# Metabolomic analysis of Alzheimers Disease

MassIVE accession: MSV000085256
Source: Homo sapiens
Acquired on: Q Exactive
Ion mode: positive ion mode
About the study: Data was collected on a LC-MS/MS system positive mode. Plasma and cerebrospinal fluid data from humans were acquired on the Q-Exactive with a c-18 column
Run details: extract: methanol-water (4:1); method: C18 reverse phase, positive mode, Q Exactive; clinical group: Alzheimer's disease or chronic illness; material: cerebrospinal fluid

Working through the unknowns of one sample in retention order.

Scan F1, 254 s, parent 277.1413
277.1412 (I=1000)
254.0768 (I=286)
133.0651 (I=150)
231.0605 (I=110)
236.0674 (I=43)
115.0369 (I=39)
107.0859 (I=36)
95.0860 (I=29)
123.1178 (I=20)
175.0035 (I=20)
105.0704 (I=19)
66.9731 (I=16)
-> Fragments with one fitting formula: 123.1178 C9H15+, 107.0859 C8H11+, 105.0704 C8H9+, 95.0860 C7H11+.

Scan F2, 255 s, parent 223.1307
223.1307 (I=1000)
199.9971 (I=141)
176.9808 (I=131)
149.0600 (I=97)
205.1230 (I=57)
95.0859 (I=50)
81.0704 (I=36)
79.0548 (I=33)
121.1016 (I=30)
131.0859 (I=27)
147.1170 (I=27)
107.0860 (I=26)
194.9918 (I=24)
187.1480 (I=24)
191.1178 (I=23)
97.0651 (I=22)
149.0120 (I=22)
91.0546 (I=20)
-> Fragments with one fitting formula: 97.0651 C6H9O+, 95.0859 C7H11+, 81.0704 C6H9+.

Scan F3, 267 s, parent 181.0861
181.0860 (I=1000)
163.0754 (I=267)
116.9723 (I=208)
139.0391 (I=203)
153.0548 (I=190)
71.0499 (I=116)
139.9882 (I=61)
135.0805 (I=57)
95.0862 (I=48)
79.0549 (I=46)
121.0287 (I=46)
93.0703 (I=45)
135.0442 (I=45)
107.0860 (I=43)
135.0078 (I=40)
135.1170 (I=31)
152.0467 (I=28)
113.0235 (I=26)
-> Likely formula C10H12O3 ([M+H]+, ion C10H13O3+). (p = 0.79).
Peak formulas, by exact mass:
71.0499: C4H7O+
79.0549: C6H7+
93.0703: C7H9+ (loss of C3H4O3)
95.0862: C7H11+ (loss of C3H2O3)
107.0860: C8H11+ (loss of C2H2O3)
113.0235: C5H5O3+ (loss of C5H8)
121.0287: C7H5O2+ (loss of C3H8O)
135.0442: C8H7O2+ (loss of C2H6O)
135.0805: C9H11O+ (loss of CH2O2)
139.0391: C7H7O3+ (loss of C3H6)
152.0467: C8H8O3+•
153.0548: C8H9O3+ (loss of C2H4)
163.0754: C10H11O2+ (loss of H2O)
181.0860: C10H13O3+ precursor
Chance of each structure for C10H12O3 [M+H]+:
1-(2,4-Dihydroxyphenyl)-1-butanone, CCCC(=O)c1ccc(O)cc1O, p=7%
4-hydroxy-6-[(E)-pent-1-enyl]pyran-2-one, CCCC=Cc1cc(O)cc(=O)o1, p=5%
other, p=88%

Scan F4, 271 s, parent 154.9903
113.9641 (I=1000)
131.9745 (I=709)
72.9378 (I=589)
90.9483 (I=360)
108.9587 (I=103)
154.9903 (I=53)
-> Reads as inorganic or metal-containing ion. (p = 0.80)

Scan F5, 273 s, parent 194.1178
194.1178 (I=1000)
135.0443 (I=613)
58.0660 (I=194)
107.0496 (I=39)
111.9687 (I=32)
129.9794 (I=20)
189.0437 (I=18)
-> Tentatively (4-carboxyphenyl)methyl-trimethylazanium, C[N+](C)(C)Cc1ccc(C(=O)O)cc1 (C11H16NO2, [M]+). (p = 0.58).
Peak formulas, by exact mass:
58.0660: C3H8N+
107.0496: C7H7O+ (loss of C4H9NO)
135.0443: C8H7O2+ (loss of C3H9N)
194.1178: C11H16NO2+ precursor
Chance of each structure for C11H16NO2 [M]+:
(4-carboxyphenyl)methyl-trimethylazanium, C[N+](C)(C)Cc1ccc(C(=O)O)cc1, p=58%
(3-carboxyphenyl)methyl-trimethylazanium, C[N+](C)(C)Cc1cccc(C(=O)O)c1, p=6%
other, p=36%

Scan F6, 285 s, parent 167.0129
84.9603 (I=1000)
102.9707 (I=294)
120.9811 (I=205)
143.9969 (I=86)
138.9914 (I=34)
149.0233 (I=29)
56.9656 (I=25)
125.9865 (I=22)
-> Reads as inorganic or metal-containing ion. (p = 0.80)

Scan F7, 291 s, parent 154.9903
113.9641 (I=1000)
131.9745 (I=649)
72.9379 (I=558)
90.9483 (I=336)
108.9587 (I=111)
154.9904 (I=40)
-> Reads as inorganic or metal-containing ion. (p = 0.80)

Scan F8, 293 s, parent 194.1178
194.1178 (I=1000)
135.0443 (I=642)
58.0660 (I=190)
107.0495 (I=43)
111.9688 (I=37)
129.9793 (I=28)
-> Tentatively (4-carboxyphenyl)methyl-trimethylazanium, C[N+](C)(C)Cc1ccc(C(=O)O)cc1 (C11H16NO2, [M]+). (p = 0.58).
Peak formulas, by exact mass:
58.0660: C3H8N+
107.0495: C7H7O+ (loss of C4H9NO)
135.0443: C8H7O2+ (loss of C3H9N)
194.1178: C11H16NO2+ precursor
Chance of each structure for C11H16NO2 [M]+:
(4-carboxyphenyl)methyl-trimethylazanium, C[N+](C)(C)Cc1ccc(C(=O)O)cc1, p=58%
(3-carboxyphenyl)methyl-trimethylazanium, C[N+](C)(C)Cc1cccc(C(=O)O)c1, p=6%
other, p=36%
